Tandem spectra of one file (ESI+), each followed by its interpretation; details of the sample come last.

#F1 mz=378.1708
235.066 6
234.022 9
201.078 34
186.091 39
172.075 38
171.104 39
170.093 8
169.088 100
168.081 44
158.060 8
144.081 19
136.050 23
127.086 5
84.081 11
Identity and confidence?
Small ions: 158.060 C10H8NO+, 144.081 C10H10N+, 84.081 C5H10N+. No confident formula. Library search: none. RT 12.7 min.

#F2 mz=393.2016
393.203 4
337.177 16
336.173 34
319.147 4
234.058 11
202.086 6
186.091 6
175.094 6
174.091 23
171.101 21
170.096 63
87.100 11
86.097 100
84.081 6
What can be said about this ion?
Small ions: 170.096 C12H12N+, 86.097 C5H12N+, 84.081 C5H10N+. No confident formula. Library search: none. RT 16.1 min.

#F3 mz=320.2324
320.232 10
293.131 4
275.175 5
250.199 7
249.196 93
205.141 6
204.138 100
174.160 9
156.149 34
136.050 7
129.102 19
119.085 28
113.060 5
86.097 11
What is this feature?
Small ions: 156.149 C8H18N3+, 136.050 C6H6N3O+, 129.102 C6H13N2O+, 119.085 C9H11+, 86.097 C5H12N+. No confident formula. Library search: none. RT 11.4 min.

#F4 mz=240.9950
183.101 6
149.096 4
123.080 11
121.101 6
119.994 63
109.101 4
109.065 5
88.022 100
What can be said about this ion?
No confident formula. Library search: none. RT 17.2 min.

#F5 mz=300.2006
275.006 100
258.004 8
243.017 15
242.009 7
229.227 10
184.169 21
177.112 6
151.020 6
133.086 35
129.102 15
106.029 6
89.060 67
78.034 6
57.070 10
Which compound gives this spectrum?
Tentative composition C12H30NO7+. Some main peaks are unassigned, so the spectrum may be mixed. RT 15.1 min.

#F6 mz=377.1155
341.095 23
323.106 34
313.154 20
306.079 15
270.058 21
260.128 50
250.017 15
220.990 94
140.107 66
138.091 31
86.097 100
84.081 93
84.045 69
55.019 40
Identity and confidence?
Precursor loses 2 H2O to 341.095. Candidate ion formulas, none certain: C18H21N2O5S+ 0.73. The first would be C18H20N2O5S as [M+H]+. Under C18H21N2O5S+: fragment formulas: 341.095 C18H17N2O3S+, 323.106 C15H19N2O4S+, 306.079 C15H16NO4S+, 260.128 C15H18NO3+, 250.017 C11H8NO4S+, 140.107 C8H14NO+, 138.091 C8H12NO+, 86.097 C5H12N+, 84.081 C5H10N+, 84.045 C4H6NO+, 55.019 C3H3O+. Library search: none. RT 16.4 min.

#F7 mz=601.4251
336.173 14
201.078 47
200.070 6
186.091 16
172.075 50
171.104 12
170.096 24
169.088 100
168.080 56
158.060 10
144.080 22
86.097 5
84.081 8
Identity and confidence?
Small ions: 158.060 C10H8NO+, 144.080 C10H10N+, 86.097 C5H12N+, 84.081 C5H10N+. No confident formula. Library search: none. RT 0.7 min.

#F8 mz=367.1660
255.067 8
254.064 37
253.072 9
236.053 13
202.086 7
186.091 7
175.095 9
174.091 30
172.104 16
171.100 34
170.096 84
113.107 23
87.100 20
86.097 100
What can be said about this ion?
Small ions: 170.096 C12H12N+, 113.107 C6H13N2+, 86.097 C5H12N+. No confident formula. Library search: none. RT 13.8 min.

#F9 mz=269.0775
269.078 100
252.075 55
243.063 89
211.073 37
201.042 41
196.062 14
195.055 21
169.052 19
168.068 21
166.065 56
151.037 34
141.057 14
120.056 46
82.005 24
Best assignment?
Probably not a sample metabolite as such: calcium adduct ion, CaC8H18N2O4Na+. Estimated probability 0.61. RT 0.7 min.

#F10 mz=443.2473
133.086 31 C6H13O3+
89.060 86 C4H9O2+
87.044 5 C4H7O2+
73.029 100 C3H5O2+
Best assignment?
C19H39O11+; most likely C19H38O11 as [M+H]+. No structure assigned. Estimated probability 0.76. RT 7.6 min.
Ranked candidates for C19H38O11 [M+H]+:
O=COCCOCCOCCOCCOCCOCCOCCOCCOCCO (in silico) (17%)
O=C(O)CCOCCOCCOCCOCCOCCOCCOCCOCCO (5%)
not listed (78%)

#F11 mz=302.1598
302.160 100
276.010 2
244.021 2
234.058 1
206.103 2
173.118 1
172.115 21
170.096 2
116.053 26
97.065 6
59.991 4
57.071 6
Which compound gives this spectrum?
Small ions: 97.065 C6H9O+, 57.071 C4H9+. Candidate ion formulas, none certain: C15H28NOS2+ 0.30. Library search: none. RT 15.0 min.

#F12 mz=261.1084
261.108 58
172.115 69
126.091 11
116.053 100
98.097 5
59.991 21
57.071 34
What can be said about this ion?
Candidate ion formulas, none certain: C11H21N2OS2+ 0.70. The first would be C11H20N2OS2 as [M+H]+. Under C11H21N2OS2+: fragment formulas: 172.115 C9H18NS+, 126.091 C7H12NO+, 116.053 C5H10NS+, 98.097 C6H12N+, 59.991 CH2NS+, 57.071 C4H9+. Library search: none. RT 8.4 min.

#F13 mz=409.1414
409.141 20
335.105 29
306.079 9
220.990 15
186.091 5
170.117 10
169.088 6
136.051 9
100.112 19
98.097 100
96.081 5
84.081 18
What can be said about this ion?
Small ions: 100.112 C6H14N+, 98.097 C6H12N+, 84.081 C5H10N+. Commonly read as 84.081 (lysine or pipecolate immonium), though other structures fit. No confident formula. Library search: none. RT 12.5 min.

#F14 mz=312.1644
256.089 4
239.149 18 C10H23O6+ (C2H3NO2 lost)
194.051 45
193.043 30
177.112 4 C8H17O4+ (C4H9NO4 lost)
133.086 35 C6H13O3+ (C6H13NO5 lost)
89.060 68 C4H9O2+
73.029 100 C3H5O2+
What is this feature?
C12H26NO8+; most likely C12H22O8 as [M+NH4]+. No structure assigned. Class: Carboxylic acids and derivatives. Estimated probability 0.71. RT 8.6 min.
Ranked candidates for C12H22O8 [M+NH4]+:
O=COCCOCCOCCOCCOCCOC=O (in silico) (18%)
not listed (82%)

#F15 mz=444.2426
133.086 23 C6H13O3+
89.060 41 C4H9O2+
73.029 100 C3H5O2+
Annotation?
C18H38NO11+; most likely C18H34O11 as [M+NH4]+. No structure assigned. Class: Carboxylic acids and derivatives. Estimated probability 0.81. RT 8.7 min.
Ranked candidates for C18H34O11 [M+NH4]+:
O=C(O)CCOCCOCCOCCOCCOCCOCCOCCC(=O)O (15%)
O=COCCOCCOCCOCCOCCOCCOCCOCCOC=O (in silico) (14%)
not listed (71%)

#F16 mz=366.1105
323.105 7
285.123 31
257.127 11
250.016 20
235.026 8
223.006 19 C10H7O4S+ (C6H13N3O lost)
220.990 100
159.044 30 C10H7O2+
136.050 35 C6H6N3O+
127.087 80 C6H11N2O+
126.079 19
100.076 27 C5H10NO+
86.097 8 C5H12N+
84.081 45 C5H10N+
What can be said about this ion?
C16H20N3O5S+; most likely C16H19N3O5S as [M+H]+. No structure assigned. Estimated probability 0.80. RT 12.8 min.

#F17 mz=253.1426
197.082 33
195.101 45 C11H15O3+ (C3H6O lost)
193.122 61 C12H17O2+ (C2H4O2 lost)
177.091 31 C11H13O2+ (C3H8O2 lost)
175.111 36 C12H15O+ (C2H6O3 lost)
153.091 37 C9H13O2+ (C5H8O2 lost)
149.096 30 C10H13O+ (C4H8O3 lost)
135.043 37
123.080 73 C8H11O+ (C6H10O3 lost)
120.056 100
113.060 60 C6H9O2+ (C8H12O2 lost)
111.081 32 C7H11O+ (C7H10O3 lost)
107.086 31 C8H11+ (C6H10O4 lost)
106.029 57
What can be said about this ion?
C14H21O4+; most likely C14H20O4 as [M+H]+. No structure assigned. Estimated probability 0.84. RT 12.5 min.

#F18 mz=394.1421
323.105 35 C15H19N2O4S+ (C3H5NO lost)
306.079 22 C15H16NO4S+ (C3H8N2O lost)
250.016 16 C11H8NO4S+ (C7H16N2O lost)
242.117 7
223.006 6 C10H7O4S+ (C8H17N3O lost)
220.990 49
159.044 8 C10H7O2+
127.087 6 C6H11N2O+
86.097 20 C5H12N+
84.081 100 C5H10N+
What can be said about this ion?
Tentative composition C18H24N3O5S+. Estimated probability 0.71. RT 15.4 min.
Ranked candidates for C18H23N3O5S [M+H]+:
CCNC(=O)NCCCCCNS(=O)(=O)C1=CC(=O)c2ccccc2C1=O (in silico) (10%)
not listed (90%)

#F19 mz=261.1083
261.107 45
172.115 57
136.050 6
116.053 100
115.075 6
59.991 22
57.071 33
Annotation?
Small ions: 115.075 C6H11O2+, 57.071 C4H9+. No confident formula. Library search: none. RT 9.1 min.

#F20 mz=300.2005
283.175 8 C12H27O7+ (NH3 lost)
268.008 7
177.112 10
161.981 5
133.086 53 C6H13O3+ (C6H17NO4 lost)
103.076 6 C5H11O2+ (C7H19NO5 lost)
89.060 100 C4H9O2+
85.102 6 C6H13+
83.086 4 C6H11+
71.086 12 C5H11+
69.070 5 C5H9+
57.071 16 C4H9+
What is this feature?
Likely Hexaethylene glycol, OCCOCCOCCOCCOCCOCCO or a close isomer (C12H26O7, [M+NH4]+). Class: Organooxygen compounds. Estimated probability 0.88. RT 4.2 min.
Ranked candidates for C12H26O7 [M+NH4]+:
Hexaethylene glycol, OCCOCCOCCOCCOCCOCCO (43%)
not listed (57%)

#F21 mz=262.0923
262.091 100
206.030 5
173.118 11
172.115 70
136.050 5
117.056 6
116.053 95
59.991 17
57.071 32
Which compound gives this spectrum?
Small ions: 136.050 C6H6N3O+, 57.071 C4H9+. No confident formula. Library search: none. RT 8.8 min.

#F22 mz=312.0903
256.089 9
194.051 100 C7H8N5S+ (C8H6O lost)
193.043 70 C9H9N2OS+ (C6H5N3 lost)
133.086 10
89.060 24
73.029 28
What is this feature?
Tentative composition C15H14N5OS+. Estimated probability 0.51. RT 9.1 min.

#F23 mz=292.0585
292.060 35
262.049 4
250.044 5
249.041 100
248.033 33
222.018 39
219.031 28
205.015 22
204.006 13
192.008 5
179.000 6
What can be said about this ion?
Candidate ion formulas, none certain: C9H14N3O6S+ 0.17. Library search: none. RT 5.5 min.

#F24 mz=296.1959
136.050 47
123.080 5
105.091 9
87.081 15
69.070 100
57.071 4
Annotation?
Small ions: 136.050 C6H6N3O+, 105.091 C5H13O2+, 87.081 C5H11O+, 69.070 C5H9+. No confident formula. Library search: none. RT 12.7 min.

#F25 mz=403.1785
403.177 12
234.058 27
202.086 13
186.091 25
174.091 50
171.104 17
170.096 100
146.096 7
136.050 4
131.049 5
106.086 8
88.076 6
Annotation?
Small ions: 170.096 C12H12N+, 146.096 C10H12N+, 106.086 C4H12NO2+, 88.076 C4H10NO+. Candidate ion formulas, none certain: C20H27N4O3S+ 0.49. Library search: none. RT 17.2 min.

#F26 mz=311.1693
239.149 27 C10H23O6+ (C3H4O2 lost)
177.112 8 C8H17O4+ from *CCOCCOCCOCCO
133.086 54 C6H13O3+ from *CCOCCOCCO
89.060 98 C4H9O2+ from *CCOCCO
73.029 100 C3H5O2+
What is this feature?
[M+H]+ of C13H26O8, probably O=COCCOCCOCCOCCOCCOCCO. Class: Carboxylic acids and derivatives. Estimated probability 0.71. RT 8.3 min.
Ranked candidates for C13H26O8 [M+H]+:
O=COCCOCCOCCOCCOCCOCCO (71%)
O=C(O)CCOCCOCCOCCOCCOCCO (3%)
not listed (26%)

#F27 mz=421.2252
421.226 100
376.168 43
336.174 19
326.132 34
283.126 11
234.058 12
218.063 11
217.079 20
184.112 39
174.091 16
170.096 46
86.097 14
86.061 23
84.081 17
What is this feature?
Precursor loses C2H7N to 376.168. Small ions: 170.096 C12H12N+, 86.097 C5H12N+, 86.061 C4H8NO+, 84.081 C5H10N+. Commonly read as 86.097 (leucine or isoleucine immonium), 84.081 (lysine or pipecolate immonium), though other structures fit. Candidate ion formulas, none certain: C21H33N4O3S+ 0.13. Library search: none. RT 14.8 min.

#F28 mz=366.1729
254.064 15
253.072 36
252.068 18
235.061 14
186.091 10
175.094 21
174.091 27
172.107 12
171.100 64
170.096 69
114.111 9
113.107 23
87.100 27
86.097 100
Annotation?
Small ions: 170.096 C12H12N+, 113.107 C6H13N2+, 86.097 C5H12N+. No confident formula. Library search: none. RT 13.9 min.

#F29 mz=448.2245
431.217 9
430.215 100
336.173 20 C22H24O3+•
234.058 19
196.157 11
195.149 22 C11H19N2O+
186.091 14 C12H12NO+
174.091 33 C11H12NO+
172.112 11 C12H14N+
171.104 23 C12H13N+•
170.096 89 C12H12N+
169.088 14 C12H11N+•
113.060 17 C6H9O2+
84.081 37 C5H10N+
Which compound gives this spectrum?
C23H34N3O4S+; most likely C23H33N3O4S as [M+H]+. No structure assigned. Class: Naphthalenes. Estimated probability 0.99. RT 16.4 min.
Ranked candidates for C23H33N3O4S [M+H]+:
CC(=O)CCCC(=O)NCCCCCNS(=O)(=O)c1cccc2c(N(C)C)cccc12 (in silico) (21%)
not listed (79%)

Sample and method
Source given for the study: environmental samples
Material: fracking fluid
Method: carboxylic derivatization
Data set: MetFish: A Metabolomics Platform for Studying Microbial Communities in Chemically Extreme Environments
